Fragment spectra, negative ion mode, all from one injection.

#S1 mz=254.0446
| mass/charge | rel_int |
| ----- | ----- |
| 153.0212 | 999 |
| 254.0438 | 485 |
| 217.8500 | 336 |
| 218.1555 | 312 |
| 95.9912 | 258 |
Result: Best ion formula, uncertain: C14H8NO4-. (p = 0.54).

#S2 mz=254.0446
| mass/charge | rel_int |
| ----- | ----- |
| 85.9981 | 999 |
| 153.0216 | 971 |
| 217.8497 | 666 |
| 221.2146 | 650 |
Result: C9H10ClN5O2, seen as [M-H]-; assigned to Imidacloprid, O=[N+]([O-])N=C1NCCN1Cc1ccc(Cl)nc1.

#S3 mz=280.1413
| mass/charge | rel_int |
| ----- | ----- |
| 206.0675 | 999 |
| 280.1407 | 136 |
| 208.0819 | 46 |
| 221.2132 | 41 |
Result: C12H18N5O3-; most likely C12H19N5O3 as [M-H]-. No structure assigned. Likely class: Imidazopyrimidines. A better scan would help confirm this. (p = 0.92).
Possible structures for C12H19N5O3 [M-H]- (probability): 17% Caffeine, 8-((3-methoxypropyl)amino)-, COCCCNc1nc2c(c(=O)n(C)c(=O)n2C)n1C; 3% CCC(CO)Nc1nc2c(c(=O)n(C)c(=O)n2C)n1C; 80% other
Fragment ions: 206.0675 C8H8N5O2- loss of C4H10O; 280.1407 precursor

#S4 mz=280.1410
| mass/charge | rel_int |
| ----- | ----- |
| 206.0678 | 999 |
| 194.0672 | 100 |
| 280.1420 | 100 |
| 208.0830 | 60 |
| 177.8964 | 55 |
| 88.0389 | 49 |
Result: C12H18N5O3-; most likely C12H19N5O3 as [M-H]-. No structure assigned. A better scan would help confirm this. (p = 0.91).
Possible structures for C12H19N5O3 [M-H]- (probability): 17% Caffeine, 8-((3-methoxypropyl)amino)-, COCCCNc1nc2c(c(=O)n(C)c(=O)n2C)n1C; 3% CCC(CO)Nc1nc2c(c(=O)n(C)c(=O)n2C)n1C; 80% other
Fragment ions: 206.0678 C8H8N5O2- loss of C4H10O; 208.0830 C8H10N5O2- loss of C4H8O; 280.1420 precursor

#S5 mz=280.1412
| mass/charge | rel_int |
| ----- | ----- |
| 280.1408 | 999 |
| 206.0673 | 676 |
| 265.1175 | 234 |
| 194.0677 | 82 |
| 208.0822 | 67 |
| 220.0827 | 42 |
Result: C12H18N5O3-; most likely C12H19N5O3 as [M-H]-. No structure assigned.

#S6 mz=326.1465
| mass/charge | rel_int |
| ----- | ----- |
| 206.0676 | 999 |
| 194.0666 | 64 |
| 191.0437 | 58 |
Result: Composition C13H20N5O5-; not identified further. Likely class: Imidazopyrimidines. A better scan would help confirm this. (p = 0.96).
Fragment ions: 206.0676 C8H8N5O2-

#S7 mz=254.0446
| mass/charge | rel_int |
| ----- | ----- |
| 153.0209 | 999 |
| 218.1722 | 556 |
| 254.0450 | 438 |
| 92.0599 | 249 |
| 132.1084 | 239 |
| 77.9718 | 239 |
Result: Best ion formula, uncertain: C9H9ClN5O2-. A better scan would help confirm this.

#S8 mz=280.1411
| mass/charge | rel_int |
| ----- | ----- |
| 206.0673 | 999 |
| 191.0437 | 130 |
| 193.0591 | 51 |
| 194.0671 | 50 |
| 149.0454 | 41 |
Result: C12H18N5O3-; most likely C12H19N5O3 as [M-H]-. No structure assigned.

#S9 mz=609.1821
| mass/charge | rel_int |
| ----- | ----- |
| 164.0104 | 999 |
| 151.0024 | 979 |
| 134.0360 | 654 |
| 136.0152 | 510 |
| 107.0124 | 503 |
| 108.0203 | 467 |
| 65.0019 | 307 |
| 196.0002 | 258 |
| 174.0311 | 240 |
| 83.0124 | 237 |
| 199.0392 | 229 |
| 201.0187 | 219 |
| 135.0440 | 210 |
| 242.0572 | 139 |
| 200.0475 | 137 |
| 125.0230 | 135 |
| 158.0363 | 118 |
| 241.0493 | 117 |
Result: Composition C28H33O15-; not identified further.

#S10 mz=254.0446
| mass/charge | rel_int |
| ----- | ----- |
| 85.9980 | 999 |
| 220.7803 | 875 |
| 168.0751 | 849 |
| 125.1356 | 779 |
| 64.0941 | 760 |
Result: Best ion formula, uncertain: C9H9ClN5O2-. Some main peaks are unassigned, so the spectrum may be mixed.

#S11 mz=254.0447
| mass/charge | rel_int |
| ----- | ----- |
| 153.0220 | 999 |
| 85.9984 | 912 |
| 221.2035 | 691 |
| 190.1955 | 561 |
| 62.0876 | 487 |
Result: C9H10ClN5O2, seen as [M-H]-; assigned to Imidacloprid, O=[N+]([O-])N=C1NCCN1Cc1ccc(Cl)nc1.

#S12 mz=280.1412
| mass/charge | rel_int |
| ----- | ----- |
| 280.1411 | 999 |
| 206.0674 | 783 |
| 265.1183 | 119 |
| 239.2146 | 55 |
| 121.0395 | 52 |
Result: C12H18N5O3-; most likely C12H19N5O3 as [M-H]-. No structure assigned. Likely class: Imidazopyrimidines. A better scan would help confirm this. (p = 0.91).
Possible structures for C12H19N5O3 [M-H]- (probability): 17% Caffeine, 8-((3-methoxypropyl)amino)-, COCCCNc1nc2c(c(=O)n(C)c(=O)n2C)n1C; 3% CCC(CO)Nc1nc2c(c(=O)n(C)c(=O)n2C)n1C; 80% other
Fragment ions: 206.0674 C8H8N5O2- loss of C4H10O; 265.1183 C11H15N5O3-•; 280.1411 precursor

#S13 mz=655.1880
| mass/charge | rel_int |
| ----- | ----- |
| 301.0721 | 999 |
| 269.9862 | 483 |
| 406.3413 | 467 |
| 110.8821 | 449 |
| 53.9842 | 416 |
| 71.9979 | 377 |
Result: Best ion formula, uncertain: C29H35O17-. Some main peaks are unassigned, so the spectrum may be mixed.

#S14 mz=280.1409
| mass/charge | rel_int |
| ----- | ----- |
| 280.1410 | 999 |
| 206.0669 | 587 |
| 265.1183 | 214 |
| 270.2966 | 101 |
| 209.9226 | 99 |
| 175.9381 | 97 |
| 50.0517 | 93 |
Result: Composition C12H18N5O3-; not identified further. A better scan would help confirm this.

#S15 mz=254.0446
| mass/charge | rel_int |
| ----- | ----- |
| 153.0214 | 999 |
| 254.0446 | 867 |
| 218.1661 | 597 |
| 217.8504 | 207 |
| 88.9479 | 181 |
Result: Likely Imidacloprid, O=[N+]([O-])N=C1NCCN1Cc1ccc(Cl)nc1 (C9H10ClN5O2, [M-H]-).
